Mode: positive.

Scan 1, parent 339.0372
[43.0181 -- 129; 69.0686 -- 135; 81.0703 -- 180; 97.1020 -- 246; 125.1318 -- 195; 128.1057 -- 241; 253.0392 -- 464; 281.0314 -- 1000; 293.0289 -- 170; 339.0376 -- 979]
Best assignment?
Low-mass fragments fit 125.1318 C9H17+, 81.0703 C6H9+, 43.0181 C2H3O+. Formula: undetermined. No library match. Observed at 11.2 min.

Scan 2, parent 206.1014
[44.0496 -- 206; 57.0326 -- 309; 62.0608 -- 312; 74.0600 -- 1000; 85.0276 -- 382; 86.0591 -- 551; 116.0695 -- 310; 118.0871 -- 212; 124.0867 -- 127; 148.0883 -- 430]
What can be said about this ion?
Best ion formula, uncertain: C8H16NO5+. Estimated probability 0.79. Observed at 11.2 min.
Peak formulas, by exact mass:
44.0496: C2H6N+
57.0326: C3H5O+
62.0608: C2H8NO+
74.0600: C3H8NO+
85.0276: C4H5O2+
86.0591: C4H8NO+
116.0695: C5H10NO2+ loss of C3H6O3

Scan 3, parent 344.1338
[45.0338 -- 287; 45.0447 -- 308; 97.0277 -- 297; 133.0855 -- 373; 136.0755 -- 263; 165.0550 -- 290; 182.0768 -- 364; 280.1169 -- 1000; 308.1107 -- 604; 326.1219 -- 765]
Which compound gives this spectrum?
Best ion formula, uncertain: C15H22NO8+. Estimated probability 0.80. Observed at 11.2 min.
Ranked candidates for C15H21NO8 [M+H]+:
O=C(O)C(Cc1ccc(O)cc1)NCC(=O)C(O)C(O)C(O)CO, p=0.05
N-(1-deoxy-fructopyranos-1-yl)-tyrosine betaine, O=C(O)C(Cc1ccc(O)cc1)NCC1(O)OCC(O)C(O)C1O, p=0.04
NC(Cc1ccc(O)cc1)C(=O)OCC(=O)C(O)C(O)C(O)CO, p=0.03
none of these, p=0.88
Peak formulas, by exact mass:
45.0338: C2H5O+
97.0277: C5H5O2+
133.0855: C6H13O3+
136.0755: C8H10NO+
165.0550: C9H9O3+
280.1169: C14H18NO5+ loss of CH2O2 + H2O
308.1107: C15H18NO6+ loss of 2 H2O
326.1219: C15H20NO7+ loss of H2O

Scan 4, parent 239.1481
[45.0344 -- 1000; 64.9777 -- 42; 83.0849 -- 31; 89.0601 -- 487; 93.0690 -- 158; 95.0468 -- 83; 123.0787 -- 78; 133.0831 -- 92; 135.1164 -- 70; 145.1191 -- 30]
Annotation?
Likely pentaethylene glycol, OCCOCCOCCOCCOCCO or a close isomer (C10H22O6, [M+H]+). Likely class: Organooxygen compounds. Estimated probability 0.78. Observed at 11.3 min.
Ranked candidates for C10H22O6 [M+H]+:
pentaethylene glycol, OCCOCCOCCOCCOCCO, p=0.32
none of these, p=0.68
Peak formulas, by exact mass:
45.0344: C2H5O+
89.0601: C4H9O2+
93.0690: C7H9+

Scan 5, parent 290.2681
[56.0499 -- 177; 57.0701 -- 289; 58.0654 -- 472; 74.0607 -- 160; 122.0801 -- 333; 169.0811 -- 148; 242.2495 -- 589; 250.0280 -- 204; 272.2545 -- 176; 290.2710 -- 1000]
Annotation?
Low-mass fragments fit 122.0801 C4H12NO3+, 74.0607 C3H8NO+, 58.0654 C3H8N+, 57.0701 C4H9+, 56.0499 C3H6N+. Formula: undetermined. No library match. Observed at 11.5 min.

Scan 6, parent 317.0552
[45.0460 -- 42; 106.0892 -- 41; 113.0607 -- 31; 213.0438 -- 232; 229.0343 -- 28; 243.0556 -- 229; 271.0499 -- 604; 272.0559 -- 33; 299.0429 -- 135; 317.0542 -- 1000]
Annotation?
Losses from the precursor: CH2O2 to 271.0499, C2H2O3 to 243.0556. Formula candidates: C10H13N4O6S+, score 0.21. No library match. Observed at 11.6 min.

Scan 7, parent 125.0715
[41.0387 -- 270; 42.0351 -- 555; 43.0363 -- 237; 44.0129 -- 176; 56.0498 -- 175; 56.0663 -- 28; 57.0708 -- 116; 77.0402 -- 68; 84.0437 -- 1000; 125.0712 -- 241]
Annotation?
Best ion formula, uncertain: C6H9N2O+. A better scan would help confirm this. Estimated probability 0.81. Observed at 11.6 min.
Peak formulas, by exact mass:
41.0387: C3H5+ loss of C3H4N2O
44.0129: CH2NO+ loss of C5H7N
56.0498: C3H6N+ loss of C3H3NO
57.0708: C4H9+ loss of C2N2O
84.0437: C4H6NO+ loss of C2H3N
125.0712: C6H9N2O+ (precursor)

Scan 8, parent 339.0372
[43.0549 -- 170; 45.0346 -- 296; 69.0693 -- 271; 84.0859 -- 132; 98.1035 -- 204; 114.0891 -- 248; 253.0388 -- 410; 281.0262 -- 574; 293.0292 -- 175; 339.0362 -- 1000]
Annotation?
Low-mass fragments fit 69.0693 C5H9+, 43.0549 C3H7+. Formula: undetermined. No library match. Observed at 11.7 min.

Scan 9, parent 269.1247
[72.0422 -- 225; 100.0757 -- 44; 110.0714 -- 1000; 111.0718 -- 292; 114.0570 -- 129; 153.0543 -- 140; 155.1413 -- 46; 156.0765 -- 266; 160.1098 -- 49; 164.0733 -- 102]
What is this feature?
[M+H]+ of C11H16N4O4, probably N-Acetyl-L-carnosine, CC(=O)NCCC(=O)NC(Cc1cnc[nH]1)C(=O)O. Estimated probability 0.86. Observed at 11.7 min.
Ranked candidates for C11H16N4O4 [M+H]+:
N-Acetyl-L-carnosine, CC(=O)NCCC(=O)NC(Cc1cnc[nH]1)C(=O)O, p=0.86
none of these, p=0.14
Peak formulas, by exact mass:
100.0757: C5H10NO+
110.0714: C5H8N3+ histidine immonium
153.0543: C8H9O3+
156.0765: C6H10N3O2+ from *NC(Cc1cnc[nH]1)C(=O)O

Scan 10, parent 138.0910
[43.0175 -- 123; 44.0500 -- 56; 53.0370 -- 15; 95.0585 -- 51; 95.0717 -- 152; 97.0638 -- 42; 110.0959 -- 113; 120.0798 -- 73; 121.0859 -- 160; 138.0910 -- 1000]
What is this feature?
Likely formula C8H11NO ([M+H]+, ion C8H12NO+). Estimated probability 0.95. Observed at 11.9 min.
Peak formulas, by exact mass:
43.0175: C2H3O+ loss of C6H9N
44.0500: C2H6N+ loss of C6H6O
97.0638: C6H9O+ loss of C2H3N
110.0959: C7H12N+ loss of CO
120.0798: C8H10N+ loss of H2O
138.0910: C8H12NO+ (precursor)

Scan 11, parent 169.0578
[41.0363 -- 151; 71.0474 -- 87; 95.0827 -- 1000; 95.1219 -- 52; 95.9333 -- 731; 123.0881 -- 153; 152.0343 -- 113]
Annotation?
Best ion formula, uncertain: C5H10N2NaO3+. This ion alone may not settle the call. Much of the strong signal is not assigned to this ion. Observed at 12.1 min.

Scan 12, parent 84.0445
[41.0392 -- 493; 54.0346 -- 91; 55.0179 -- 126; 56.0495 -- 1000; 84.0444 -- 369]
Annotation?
Likely formula C4H5NO ([M+H]+, ion C4H6NO+). Estimated probability 0.78. Observed at 12.1 min.
Ranked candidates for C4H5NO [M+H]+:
1H-pyrrol-2-ol, Oc1ccc[nH]1, p=0.07
3-methylideneazetidin-2-one, C=C1CNC1=O, p=0.05
allyl isocyanate, C=CCN=C=O, p=0.04
none of these, p=0.84
Peak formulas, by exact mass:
41.0392: C3H5+ loss of HNCO
54.0346: C3H4N+ loss of CH2O
55.0179: C3H3O+ loss of CH3N
56.0495: C3H6N+ loss of CO
84.0444: C4H6NO+ (precursor)

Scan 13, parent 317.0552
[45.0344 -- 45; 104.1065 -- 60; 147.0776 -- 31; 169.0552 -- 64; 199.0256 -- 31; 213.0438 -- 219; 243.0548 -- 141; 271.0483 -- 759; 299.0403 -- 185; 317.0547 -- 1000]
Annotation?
Losses from the precursor: C2H2O3 to 243.0548. Low-mass fragments fit 104.1065 C5H14NO+, 45.0344 C2H5O+. Formula: undetermined. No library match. Observed at 12.2 min.

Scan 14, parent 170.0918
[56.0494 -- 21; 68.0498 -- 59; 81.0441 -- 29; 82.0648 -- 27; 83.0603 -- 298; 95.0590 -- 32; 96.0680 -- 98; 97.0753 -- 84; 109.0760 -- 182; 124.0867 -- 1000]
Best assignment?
[M+H]+ of C7H11N3O2, probably 1-Methyl-L-histidine, Cn1cnc(CC(N)C(=O)O)c1. Likely class: Carboxylic acids and derivatives. Estimated probability 0.88. Observed at 12.2 min.
Ranked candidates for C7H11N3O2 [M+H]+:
1-Methyl-L-histidine, Cn1cnc(CC(N)C(=O)O)c1, p=0.88
none of these, p=0.12
Peak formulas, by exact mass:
68.0498: C4H6N+
83.0603: C4H7N2+ from *c1cn(C)cn1
97.0753: C5H9N2+ from *Cc1cn(C)cn1
109.0760: C6H9N2+ loss of CH3NO2
124.0867: C6H10N3+ loss of CH2O2

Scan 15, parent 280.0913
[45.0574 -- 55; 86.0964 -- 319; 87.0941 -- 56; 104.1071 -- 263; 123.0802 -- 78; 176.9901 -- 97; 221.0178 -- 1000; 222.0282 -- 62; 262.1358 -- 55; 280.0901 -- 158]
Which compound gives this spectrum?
[M+Na]+ of C8H20NO6P, probably Glycero-3-phosphocholine, C[N+](C)(C)CCOP(=O)([O-])OCC(O)CO. Likely class: Glycerophospholipids. Estimated probability 0.70. Observed at 12.2 min.
Ranked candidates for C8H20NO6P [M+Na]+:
Glycero-3-phosphocholine, C[N+](C)(C)CCOP(=O)([O-])OCC(O)CO, p=0.70
beta-glycerylphosphocholine, C[N+](C)(C)CCOP(=O)([O-])OC(CO)CO, p=0.07
none of these, p=0.23
Peak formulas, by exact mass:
86.0964: C5H12N+
104.1071: C5H14NO+ choline
123.0802: C8H11O+
221.0178: C5H11NaO6P+ from *CCOP(=O)([O-])OCC(O)CO
280.0901: C8H20NNaO6P+ (precursor)

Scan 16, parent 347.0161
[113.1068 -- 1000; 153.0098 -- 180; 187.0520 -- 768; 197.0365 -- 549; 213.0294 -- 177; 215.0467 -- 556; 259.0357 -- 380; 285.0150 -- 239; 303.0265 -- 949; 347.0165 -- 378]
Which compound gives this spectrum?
Losses from the precursor: CO2 to 303.0265. Low-mass fragments fit 113.1068 C6H13N2+. Formula: undetermined. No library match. Observed at 12.3 min.

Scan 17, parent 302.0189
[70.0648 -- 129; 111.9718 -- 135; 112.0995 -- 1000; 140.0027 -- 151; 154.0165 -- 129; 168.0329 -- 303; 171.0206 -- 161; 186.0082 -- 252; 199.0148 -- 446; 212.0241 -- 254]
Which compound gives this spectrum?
Low-mass fragments fit 70.0648 C4H8N+. Formula: undetermined. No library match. Observed at 12.3 min.

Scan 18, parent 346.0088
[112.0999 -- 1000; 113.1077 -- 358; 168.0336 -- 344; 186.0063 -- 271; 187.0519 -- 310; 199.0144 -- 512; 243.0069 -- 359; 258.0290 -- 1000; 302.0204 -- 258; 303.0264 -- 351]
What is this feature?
Losses from the precursor: CO2 to 302.0204. Low-mass fragments fit 113.1077 C6H13N2+. Formula: undetermined. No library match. Observed at 12.3 min.

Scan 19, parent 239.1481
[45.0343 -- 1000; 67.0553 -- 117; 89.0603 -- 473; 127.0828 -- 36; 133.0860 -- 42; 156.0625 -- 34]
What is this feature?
Likely pentaethylene glycol, OCCOCCOCCOCCOCCO or a close isomer (C10H22O6, [M+H]+). Likely class: Organooxygen compounds. Estimated probability 0.80. Observed at 12.5 min.
Ranked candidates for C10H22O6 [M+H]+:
pentaethylene glycol, OCCOCCOCCOCCOCCO, p=0.33
none of these, p=0.67
Peak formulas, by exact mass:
45.0343: C2H5O+
89.0603: C4H9O2+
133.0860: C6H13O3+

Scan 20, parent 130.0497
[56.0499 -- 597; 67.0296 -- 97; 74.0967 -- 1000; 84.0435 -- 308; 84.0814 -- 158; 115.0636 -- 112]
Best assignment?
Likely formula C5H7NO3 ([M+H]+, ion C5H8NO3+). Much of the strong signal is not assigned to this ion. Observed at 12.7 min.

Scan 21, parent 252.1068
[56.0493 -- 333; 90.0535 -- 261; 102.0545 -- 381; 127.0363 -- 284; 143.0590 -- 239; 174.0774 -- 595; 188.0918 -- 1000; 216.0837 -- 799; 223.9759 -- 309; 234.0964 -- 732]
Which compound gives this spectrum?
The ion is C9H18NO7+. A better scan would help confirm this. Observed at 12.7 min.

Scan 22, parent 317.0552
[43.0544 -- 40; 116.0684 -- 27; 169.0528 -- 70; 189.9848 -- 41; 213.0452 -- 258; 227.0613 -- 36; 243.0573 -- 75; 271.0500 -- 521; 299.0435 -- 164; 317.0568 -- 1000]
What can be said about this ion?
Losses from the precursor: H2O to 299.0435, CH2O2 to 271.0500. Low-mass fragments fit 43.0544 C3H7+. Formula candidates: C10H13N4O6S+, score 0.18. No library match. Observed at 12.7 min.

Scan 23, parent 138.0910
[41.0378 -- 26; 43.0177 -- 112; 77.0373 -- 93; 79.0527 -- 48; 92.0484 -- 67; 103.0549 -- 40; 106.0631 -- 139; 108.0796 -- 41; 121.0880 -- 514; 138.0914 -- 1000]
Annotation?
The ion is C8H12NO+. A better scan would help confirm this. Estimated probability 0.98. Observed at 12.8 min.
Ranked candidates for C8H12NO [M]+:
1-hydroxy-3,4,5-trimethylpyridin-1-ium, Cc1c[n+](O)cc(C)c1C, p=0.17
1-hydroxy-2,3,6-trimethylpyridin-1-ium, Cc1ccc(C)[n+](O)c1C, p=0.15
1-hydroxy-2,3,4-trimethylpyridin-1-ium, Cc1cc[n+](O)c(C)c1C, p=0.12
1-hydroxy-2,4,6-trimethylpyridin-1-ium, Cc1cc(C)[n+](O)c(C)c1, p=0.10
1-hydroxy-2,4,5-trimethylpyridin-1-ium, Cc1cc(C)[n+](O)cc1C, p=0.03
none of these, p=0.43
Peak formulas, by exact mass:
41.0378: C3H5+ loss of C5H7NO
43.0177: C2H3O+ loss of C6H9N
92.0484: C6H6N+ loss of C2H6O
103.0549: C8H7+ loss of H2O + NH3
121.0880: C8H11N+•
138.0914: C8H12NO+ (precursor)

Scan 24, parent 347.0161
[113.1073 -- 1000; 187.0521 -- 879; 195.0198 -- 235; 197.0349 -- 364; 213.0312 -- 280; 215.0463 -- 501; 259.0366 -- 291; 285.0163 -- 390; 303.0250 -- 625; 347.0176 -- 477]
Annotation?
Losses from the precursor: CO2 to 303.0250. Low-mass fragments fit 113.1073 C6H13N2+. Formula: undetermined. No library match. Observed at 12.9 min.

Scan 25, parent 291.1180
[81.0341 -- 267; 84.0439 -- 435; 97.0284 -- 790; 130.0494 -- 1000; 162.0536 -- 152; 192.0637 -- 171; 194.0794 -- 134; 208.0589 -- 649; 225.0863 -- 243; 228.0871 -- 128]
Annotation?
Likely formula C11H18N2O7 ([M+H]+, ion C11H19N2O7+). Likely class: Carboxylic acids and derivatives. Estimated probability 0.73. Observed at 12.9 min.
Ranked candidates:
Chrysopine, NC(=O)CCC1NCC2(OCC(O)C(O)C2O)OC1=O as [M+H]+, p=0.25
NC(=O)CCC(NCC(=O)C(O)C(O)C(O)CO)C(=O)O as [M+H-H2O]+, p=0.21
none of these, p=0.54
Peak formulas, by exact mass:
81.0341: C5H5O+
84.0439: C4H6NO+
97.0284: C5H5O2+
130.0494: C5H8NO3+
208.0589: C10H10NO4+ loss of CH9NO3
225.0863: C10H13N2O4+ loss of CH6O3
228.0871: C10H14NO5+ loss of CH5NO2

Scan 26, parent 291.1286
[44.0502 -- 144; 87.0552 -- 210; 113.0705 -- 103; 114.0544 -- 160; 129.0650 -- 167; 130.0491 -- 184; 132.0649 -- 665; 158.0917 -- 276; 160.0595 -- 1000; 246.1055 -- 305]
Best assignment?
Tentatively NC(=O)CN(CCN(CC(=O)O)CC(=O)O)CC(N)=O or a related isomer (C10H18N4O6, [M+H]+). Likely class: Carboxylic acids and derivatives. Estimated probability 0.50. Observed at 13.3 min.
Ranked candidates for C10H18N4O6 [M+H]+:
NC(=O)CN(CCN(CC(=O)O)CC(=O)O)CC(N)=O, p=0.46
NC(=O)CN(CCN(CC(N)=O)CC(=O)O)CC(=O)O, p=0.15
NC(=O)CN(CCN(CNC=O)CC(=O)O)COC=O, p=0.04
none of these, p=0.35
Peak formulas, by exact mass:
44.0502: C2H6N+
87.0552: C3H7N2O+
113.0705: C5H9N2O+
114.0544: C5H8NO2+
129.0650: C5H9N2O2+
130.0491: C5H8NO3+
132.0649: C5H10NO3+
158.0917: C6H12N3O2+
160.0595: C6H10NO4+

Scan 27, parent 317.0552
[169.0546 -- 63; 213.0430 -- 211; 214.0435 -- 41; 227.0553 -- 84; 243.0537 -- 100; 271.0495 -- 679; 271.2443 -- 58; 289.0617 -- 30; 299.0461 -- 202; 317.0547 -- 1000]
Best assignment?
Losses from the precursor: CH2O2 to 271.0495, C2H2O3 to 243.0537. Formula: undetermined. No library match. Observed at 13.4 min.

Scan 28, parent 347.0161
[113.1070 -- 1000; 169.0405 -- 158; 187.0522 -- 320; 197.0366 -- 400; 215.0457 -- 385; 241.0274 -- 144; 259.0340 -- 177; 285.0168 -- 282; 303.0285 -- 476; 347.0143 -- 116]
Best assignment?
Low-mass fragments fit 113.1070 C6H13N2+. Formula: undetermined. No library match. Observed at 13.5 min.

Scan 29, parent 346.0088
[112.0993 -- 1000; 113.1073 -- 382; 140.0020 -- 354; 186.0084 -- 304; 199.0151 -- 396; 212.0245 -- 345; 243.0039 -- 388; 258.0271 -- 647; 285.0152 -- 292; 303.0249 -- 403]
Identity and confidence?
Low-mass fragments fit 113.1073 C6H13N2+. Formula: undetermined. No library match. Observed at 13.5 min.

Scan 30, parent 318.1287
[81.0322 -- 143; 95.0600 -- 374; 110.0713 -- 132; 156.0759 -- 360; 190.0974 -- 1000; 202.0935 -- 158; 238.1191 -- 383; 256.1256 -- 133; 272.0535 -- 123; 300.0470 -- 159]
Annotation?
Best ion formula, uncertain: C12H20N3O7+. Estimated probability 0.54. Observed at 13.6 min.
Ranked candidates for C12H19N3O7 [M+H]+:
<small>D</small>-Fructose-<small>L</small>-histidine, O=C(O)C(Cc1cnc[nH]1)NCC(=O)C(O)C(O)C(O)CO, p=0.16
none of these, p=0.84
Peak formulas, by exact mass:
81.0322: C3H3N3+•
95.0600: C5H7N2+
110.0713: C5H8N3+
156.0759: C6H10N3O2+
190.0974: C10H12N3O+
238.1191: C11H16N3O3+ loss of CH4O4

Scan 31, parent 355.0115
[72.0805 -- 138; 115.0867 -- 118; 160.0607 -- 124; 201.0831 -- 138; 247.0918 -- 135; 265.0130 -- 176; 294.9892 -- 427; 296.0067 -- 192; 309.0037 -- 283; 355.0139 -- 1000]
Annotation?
Losses from the precursor: C2H4O2 to 294.9892. Low-mass fragments fit 115.0867 C5H11N2O+, 72.0805 C4H10N+. Formula: undetermined. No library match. Observed at 13.7 min.

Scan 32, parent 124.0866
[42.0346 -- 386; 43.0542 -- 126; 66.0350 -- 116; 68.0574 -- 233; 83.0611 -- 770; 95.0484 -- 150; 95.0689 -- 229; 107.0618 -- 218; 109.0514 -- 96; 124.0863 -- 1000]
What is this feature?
Best ion formula, uncertain: C6H10N3+. Likely class: Organonitrogen compounds. Estimated probability 0.71. Observed at 13.7 min.
Peak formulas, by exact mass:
42.0346: C2H4N+ loss of C4H6N2
43.0542: C3H7+ loss of C3H3N3
83.0611: C4H7N2+ loss of C2H3N
95.0484: C4H5N3+•
124.0863: C6H10N3+ (precursor)

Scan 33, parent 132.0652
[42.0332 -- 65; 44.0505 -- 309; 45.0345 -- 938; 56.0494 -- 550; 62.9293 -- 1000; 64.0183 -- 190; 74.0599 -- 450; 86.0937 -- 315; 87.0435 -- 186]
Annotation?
The ion is C5H10NO3+. A better scan would help confirm this. Observed at 13.8 min.

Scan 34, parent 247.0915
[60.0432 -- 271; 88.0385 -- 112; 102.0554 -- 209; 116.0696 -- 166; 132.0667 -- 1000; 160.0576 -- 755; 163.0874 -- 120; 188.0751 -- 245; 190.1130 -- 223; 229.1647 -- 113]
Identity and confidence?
Best ion formula, uncertain: C9H15N2O6+. The call may need more than this one scan. Observed at 13.8 min.

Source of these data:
Organism: Homo sapiens
Mass spectrometer: 6545 Q-TOF LC/MS
Title: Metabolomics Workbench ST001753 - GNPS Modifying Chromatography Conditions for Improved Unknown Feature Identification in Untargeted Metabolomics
Keywords: GNPS
Accession: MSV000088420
